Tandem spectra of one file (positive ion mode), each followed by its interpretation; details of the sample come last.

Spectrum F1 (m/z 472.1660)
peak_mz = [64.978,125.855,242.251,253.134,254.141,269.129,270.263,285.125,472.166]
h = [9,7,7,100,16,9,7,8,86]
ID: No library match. Formula candidates: C30H22N3O3+ (65% of fragment height). Retention 3.3 min.

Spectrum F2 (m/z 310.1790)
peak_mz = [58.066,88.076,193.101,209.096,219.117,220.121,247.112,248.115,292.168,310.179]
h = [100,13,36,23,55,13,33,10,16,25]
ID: Best ion formula, uncertain: C20H24NO2+. Retention 2.5 min.
Fragment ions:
- m/z 310.179 C20H24NO2+ (precursor)
- m/z 247.112 C18H15O+ (loss of C2H9NO)
- m/z 219.117 C17H15+ (loss of C3H9NO2)
- m/z 209.096 C15H13O+ (loss of C5H11NO)
- m/z 193.101 C15H13+ (loss of C5H11NO2)
- m/z 88.076 C4H10NO+
- m/z 58.066 C3H8N+

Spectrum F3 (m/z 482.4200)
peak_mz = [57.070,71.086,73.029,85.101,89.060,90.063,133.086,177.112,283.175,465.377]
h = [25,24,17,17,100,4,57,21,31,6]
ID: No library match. No confident formula. Fragments with one fitting formula: 133.086 C6H13O3+, 89.060 C4H9O2+, 85.101 C6H13+, 73.029 C3H5O2+, 71.086 C5H11+, 57.070 C4H9+. Possible markers: 133.086 (polyethylene glycol unit), 89.060 (polyethylene glycol unit). Retention 4.8 min.

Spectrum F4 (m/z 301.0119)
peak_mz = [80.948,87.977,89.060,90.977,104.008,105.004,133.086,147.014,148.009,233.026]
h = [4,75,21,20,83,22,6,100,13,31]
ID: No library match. No confident formula. Fragments with one fitting formula: 89.060 C4H9O2+. Possible markers: 89.060 (polyethylene glycol unit). Retention 6.8 min.

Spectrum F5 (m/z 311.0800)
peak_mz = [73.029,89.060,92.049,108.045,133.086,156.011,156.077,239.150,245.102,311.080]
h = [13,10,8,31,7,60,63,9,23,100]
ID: [M+H]+ of C12H14N4O4S, probably Sulfadimethoxine, COc1cc(NS(=O)(=O)c2ccc(N)cc2)nc(OC)n1. Retention 6.0 min.
Fragment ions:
- m/z 311.080 C12H15N4O4S+ (precursor)
- m/z 245.102 C12H13N4O2+ (loss of H2O2S)
- m/z 156.077 C6H10N3O2+ (piece *Nc1cc(OC)nc(OC)n1)
- m/z 156.011 C6H6NO2S+ (piece *S(=O)(=O)c1ccc(N)cc1)
- m/z 108.045 C6H6NO+
- m/z 92.049 C6H6N+ (piece *c1ccc(N)cc1)
- m/z 89.060 C4H9O2+
- m/z 73.029 C3H5O2+
Possible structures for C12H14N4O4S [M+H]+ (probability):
- Sulfadimethoxine, COc1cc(NS(=O)(=O)c2ccc(N)cc2)nc(OC)n1, p=0.75
- sulphamoprine, COc1cc(OC)nc(NS(=O)(=O)c2ccc(N)cc2)n1, p=0.09
- Sulfadoxine, COc1ncnc(NS(=O)(=O)c2ccc(N)cc2)c1OC, p=0.05
- other, p=0.11

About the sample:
Organism: Homo sapiens
Instrument: Q Exactive
Study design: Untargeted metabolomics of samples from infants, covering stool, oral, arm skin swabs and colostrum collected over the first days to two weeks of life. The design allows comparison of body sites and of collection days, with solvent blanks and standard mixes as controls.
Sample metadata: run type: standard; method: C18 reverse phase, positive ESI, Q Exactive; extract: ethanol-water (9:1)
